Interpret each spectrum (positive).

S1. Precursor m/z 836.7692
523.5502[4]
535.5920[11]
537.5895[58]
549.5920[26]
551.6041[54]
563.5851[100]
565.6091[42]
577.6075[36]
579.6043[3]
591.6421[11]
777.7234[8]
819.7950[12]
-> Composition C52H102NO6+; not identified further. This scan alone may not settle the call. RT 71.2 min.

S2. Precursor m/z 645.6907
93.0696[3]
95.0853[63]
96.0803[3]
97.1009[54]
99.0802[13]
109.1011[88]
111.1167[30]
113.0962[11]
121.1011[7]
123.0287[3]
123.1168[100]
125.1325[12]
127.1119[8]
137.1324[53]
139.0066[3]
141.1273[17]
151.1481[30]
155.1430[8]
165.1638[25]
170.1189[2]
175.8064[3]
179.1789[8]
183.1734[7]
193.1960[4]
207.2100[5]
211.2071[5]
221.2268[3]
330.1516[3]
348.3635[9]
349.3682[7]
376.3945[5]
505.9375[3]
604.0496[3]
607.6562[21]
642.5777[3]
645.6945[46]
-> Ion formula probably C45H89O+. RT 71.2 min.
Peak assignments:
- 645.6945 precursor
- 207.2100 C15H27+
- 183.1734 C12H23O+
- 179.1789 C13H23+
- 165.1638 C12H21+
- 155.1430 C10H19O+
- 151.1481 C11H19+
- 141.1273 C9H17O+
- 137.1324 C10H17+
- 127.1119 C8H15O+
- 125.1325 C9H17+
- 123.1168 C9H15+
- 121.1011 C9H13+
- 113.0962 C7H13O+
- 111.1167 C8H15+
- 109.1011 C8H13+
- 99.0802 C6H11O+
- 97.1009 C7H13+
- 95.0853 C7H11+

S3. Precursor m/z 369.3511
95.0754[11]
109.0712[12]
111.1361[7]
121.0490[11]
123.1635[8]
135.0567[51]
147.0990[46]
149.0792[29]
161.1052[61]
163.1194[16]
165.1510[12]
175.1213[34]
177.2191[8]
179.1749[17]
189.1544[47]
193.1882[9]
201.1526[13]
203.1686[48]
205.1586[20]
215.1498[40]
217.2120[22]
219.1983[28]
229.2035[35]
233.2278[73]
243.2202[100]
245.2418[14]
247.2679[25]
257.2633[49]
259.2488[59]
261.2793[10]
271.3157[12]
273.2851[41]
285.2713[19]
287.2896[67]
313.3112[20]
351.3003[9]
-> Composition C27H45+; not identified further. This scan alone may not settle the call. Some main peaks are unassigned, so the spectrum may be mixed. RT 71.5 min.

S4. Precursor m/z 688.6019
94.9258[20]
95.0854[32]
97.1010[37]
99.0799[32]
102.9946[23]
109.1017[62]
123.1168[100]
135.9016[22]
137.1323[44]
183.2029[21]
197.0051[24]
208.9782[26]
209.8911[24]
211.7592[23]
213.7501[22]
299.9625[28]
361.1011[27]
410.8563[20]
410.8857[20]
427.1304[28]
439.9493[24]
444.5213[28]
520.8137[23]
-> Ion formula probably C47H78NO2+. RT 71.7 min.

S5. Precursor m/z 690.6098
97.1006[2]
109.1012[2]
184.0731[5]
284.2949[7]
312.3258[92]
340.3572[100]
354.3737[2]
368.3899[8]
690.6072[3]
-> Ion formula probably C47H78NO2+. The selected precursor is its M+2 isotope peak. RT 71.7 min.

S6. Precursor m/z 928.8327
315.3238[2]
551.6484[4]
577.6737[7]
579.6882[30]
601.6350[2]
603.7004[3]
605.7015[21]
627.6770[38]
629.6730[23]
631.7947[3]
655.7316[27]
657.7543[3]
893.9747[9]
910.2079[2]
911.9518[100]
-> Ion formula probably C59H110NO6+. RT 71.9 min.

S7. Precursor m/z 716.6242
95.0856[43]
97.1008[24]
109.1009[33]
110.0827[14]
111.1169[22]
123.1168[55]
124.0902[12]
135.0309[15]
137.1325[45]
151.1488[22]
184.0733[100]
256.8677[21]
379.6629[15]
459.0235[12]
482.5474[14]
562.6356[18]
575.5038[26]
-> Fragments with one fitting formula: 137.1325 C10H17+, 123.1168 C9H15+, 111.1169 C8H15+, 109.1009 C8H13+, 97.1008 C7H13+, 95.0856 C7H11+. RT 72.0 min.

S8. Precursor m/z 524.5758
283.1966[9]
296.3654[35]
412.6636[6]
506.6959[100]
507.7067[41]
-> Composition C35H74NO+; not identified further. This scan alone may not settle the call. RT 72.1 min.

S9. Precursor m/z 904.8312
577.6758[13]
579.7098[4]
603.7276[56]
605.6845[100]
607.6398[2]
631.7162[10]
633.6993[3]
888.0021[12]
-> Composition C57H110NO6+; not identified further. This scan alone may not settle the call. RT 72.2 min.

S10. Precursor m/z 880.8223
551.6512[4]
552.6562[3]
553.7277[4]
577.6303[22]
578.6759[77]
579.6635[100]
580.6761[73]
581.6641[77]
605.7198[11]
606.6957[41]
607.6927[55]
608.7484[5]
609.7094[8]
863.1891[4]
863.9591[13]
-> Ion formula probably C55H108NO6+. The selected precursor is its M+2 isotope peak. RT 72.2 min.

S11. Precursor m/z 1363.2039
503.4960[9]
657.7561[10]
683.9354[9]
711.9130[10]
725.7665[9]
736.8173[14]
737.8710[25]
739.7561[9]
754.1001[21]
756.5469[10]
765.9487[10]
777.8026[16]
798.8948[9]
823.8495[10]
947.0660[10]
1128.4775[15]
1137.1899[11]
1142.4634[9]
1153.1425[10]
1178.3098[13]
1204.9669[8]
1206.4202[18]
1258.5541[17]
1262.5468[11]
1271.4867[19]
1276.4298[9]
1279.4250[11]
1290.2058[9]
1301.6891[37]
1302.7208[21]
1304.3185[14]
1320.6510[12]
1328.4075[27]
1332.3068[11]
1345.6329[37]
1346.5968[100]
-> Ion formula probably C94H156NO4+. This ion alone may not settle the call. Some main peaks are unassigned, so the spectrum may be mixed. RT 72.5 min.

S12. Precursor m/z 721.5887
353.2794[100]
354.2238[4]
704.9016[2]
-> Ion formula probably C49H78NaO2+. This scan alone may not settle the call. RT 72.5 min.

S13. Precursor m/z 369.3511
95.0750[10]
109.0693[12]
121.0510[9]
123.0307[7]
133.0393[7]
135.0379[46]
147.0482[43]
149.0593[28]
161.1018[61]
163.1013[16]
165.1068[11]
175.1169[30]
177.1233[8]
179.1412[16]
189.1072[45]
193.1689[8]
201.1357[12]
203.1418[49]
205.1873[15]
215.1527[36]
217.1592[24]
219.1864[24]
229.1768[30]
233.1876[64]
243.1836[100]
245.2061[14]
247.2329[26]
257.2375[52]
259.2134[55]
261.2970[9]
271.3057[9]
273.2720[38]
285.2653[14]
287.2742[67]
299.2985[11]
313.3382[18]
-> Composition C27H45+; not identified further. This scan alone may not settle the call. Some main peaks are unassigned, so the spectrum may be mixed. RT 72.6 min.

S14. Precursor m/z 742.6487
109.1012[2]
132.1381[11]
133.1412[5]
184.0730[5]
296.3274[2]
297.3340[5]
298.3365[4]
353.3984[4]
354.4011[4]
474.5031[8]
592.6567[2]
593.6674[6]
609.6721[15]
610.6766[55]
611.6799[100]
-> Ion formula probably C51H84NO2+. This scan alone may not settle the call. Some main peaks are unassigned, so the spectrum may be mixed. RT 72.7 min.

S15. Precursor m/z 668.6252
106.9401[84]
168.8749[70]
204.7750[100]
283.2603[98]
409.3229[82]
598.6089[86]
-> Likely inorganic or metal-containing ion. RT 72.8 min.

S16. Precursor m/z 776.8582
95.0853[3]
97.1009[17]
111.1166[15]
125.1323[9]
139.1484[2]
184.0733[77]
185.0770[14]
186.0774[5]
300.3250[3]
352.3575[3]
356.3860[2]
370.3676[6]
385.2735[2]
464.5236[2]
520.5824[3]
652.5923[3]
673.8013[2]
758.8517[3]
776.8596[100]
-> Fragments with one fitting formula: 125.1323 C9H17+, 111.1166 C8H15+, 97.1009 C7H13+. RT 73.0 min.

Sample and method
Source: Homo sapiens
Acquired on: LTQ Orbitrap Velos
Preparation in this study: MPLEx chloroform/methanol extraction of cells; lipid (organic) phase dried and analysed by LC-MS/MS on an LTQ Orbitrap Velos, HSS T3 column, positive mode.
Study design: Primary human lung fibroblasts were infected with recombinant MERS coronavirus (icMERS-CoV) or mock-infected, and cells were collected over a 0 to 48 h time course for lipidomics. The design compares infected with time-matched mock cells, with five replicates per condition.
Material: primary lung fibroblasts
Time: 0 h
Method: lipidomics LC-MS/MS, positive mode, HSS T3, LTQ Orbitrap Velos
Treatment: icMERS-CoV infection
Title: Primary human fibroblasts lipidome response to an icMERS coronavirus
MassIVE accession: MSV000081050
